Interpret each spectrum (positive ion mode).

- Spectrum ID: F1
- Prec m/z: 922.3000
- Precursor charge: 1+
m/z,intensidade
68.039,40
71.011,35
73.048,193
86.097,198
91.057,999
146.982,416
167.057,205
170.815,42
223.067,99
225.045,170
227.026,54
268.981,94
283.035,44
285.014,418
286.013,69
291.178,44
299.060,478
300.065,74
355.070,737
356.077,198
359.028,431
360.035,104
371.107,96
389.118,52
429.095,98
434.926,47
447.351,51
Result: Likely siloxane background ion. Confidence 0.95. RT = 6.3 min

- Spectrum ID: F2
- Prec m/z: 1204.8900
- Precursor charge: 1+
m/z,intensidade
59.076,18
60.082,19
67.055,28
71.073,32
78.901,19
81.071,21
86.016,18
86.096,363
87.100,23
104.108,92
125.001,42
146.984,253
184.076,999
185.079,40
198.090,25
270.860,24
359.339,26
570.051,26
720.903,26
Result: No confident formula. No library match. RT = 5.5 min

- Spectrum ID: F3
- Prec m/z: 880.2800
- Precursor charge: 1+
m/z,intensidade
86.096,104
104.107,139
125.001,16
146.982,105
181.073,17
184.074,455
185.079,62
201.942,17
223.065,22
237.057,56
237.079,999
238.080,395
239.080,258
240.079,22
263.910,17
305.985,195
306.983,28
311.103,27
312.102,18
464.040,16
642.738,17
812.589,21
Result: No confident formula. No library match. RT = 6.1 min

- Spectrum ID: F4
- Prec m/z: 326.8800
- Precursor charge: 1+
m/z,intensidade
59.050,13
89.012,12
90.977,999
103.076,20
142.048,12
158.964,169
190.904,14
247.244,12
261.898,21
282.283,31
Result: Likely inorganic or metal-containing ion. Confidence 0.80. RT = 7.5 min

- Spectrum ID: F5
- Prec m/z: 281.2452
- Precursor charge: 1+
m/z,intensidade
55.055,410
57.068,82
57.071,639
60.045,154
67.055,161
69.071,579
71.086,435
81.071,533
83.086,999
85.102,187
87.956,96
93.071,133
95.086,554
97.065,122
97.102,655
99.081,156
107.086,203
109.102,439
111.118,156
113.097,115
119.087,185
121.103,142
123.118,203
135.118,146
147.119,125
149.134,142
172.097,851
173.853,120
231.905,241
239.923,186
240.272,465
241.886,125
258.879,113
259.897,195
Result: No confident formula. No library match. RT = 4.9 min

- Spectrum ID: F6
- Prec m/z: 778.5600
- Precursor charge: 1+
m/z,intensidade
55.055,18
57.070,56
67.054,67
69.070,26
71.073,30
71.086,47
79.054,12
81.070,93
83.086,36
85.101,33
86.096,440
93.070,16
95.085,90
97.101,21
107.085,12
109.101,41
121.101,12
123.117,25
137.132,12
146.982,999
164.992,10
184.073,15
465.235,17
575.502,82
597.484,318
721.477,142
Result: No confident formula. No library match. RT = 5.7 min

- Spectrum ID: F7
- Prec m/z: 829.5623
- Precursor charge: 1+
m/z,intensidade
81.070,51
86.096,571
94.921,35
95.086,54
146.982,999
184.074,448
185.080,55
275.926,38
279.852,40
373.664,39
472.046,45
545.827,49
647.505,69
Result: No confident formula. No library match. RT = 6.6 min

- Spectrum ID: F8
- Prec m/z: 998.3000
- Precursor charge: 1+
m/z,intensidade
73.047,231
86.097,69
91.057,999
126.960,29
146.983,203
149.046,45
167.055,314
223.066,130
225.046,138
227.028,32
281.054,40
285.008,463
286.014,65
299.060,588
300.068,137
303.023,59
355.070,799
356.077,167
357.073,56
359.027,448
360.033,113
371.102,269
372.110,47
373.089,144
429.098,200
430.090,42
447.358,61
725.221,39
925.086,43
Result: Likely siloxane background ion. Confidence 0.95. RT = 5.9 min

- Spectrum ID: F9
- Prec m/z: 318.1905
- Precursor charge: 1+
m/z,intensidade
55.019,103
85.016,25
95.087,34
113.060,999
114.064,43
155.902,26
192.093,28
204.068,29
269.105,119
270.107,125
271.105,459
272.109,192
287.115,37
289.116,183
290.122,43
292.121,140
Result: Ion formula C15H28NO6+; adduct and structure open. Some main peaks are unassigned, so the spectrum may be mixed. RT = 4.6 min

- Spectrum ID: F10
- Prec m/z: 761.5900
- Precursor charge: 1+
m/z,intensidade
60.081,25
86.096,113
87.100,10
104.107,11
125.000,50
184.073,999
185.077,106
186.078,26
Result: Probably PC 34:1, C42H82NO8P, as [M+H]+. What was isolated is the M+1 isotope of that ion. Confidence 0.72. RT = 7.7 min

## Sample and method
Acquired on: Q Exactive
Preparation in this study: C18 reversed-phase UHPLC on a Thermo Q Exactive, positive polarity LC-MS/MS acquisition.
Method: C18 RP-UHPLC, positive mode, Q Exactive
Run type: standard
Dataset: ONR HumanStudy
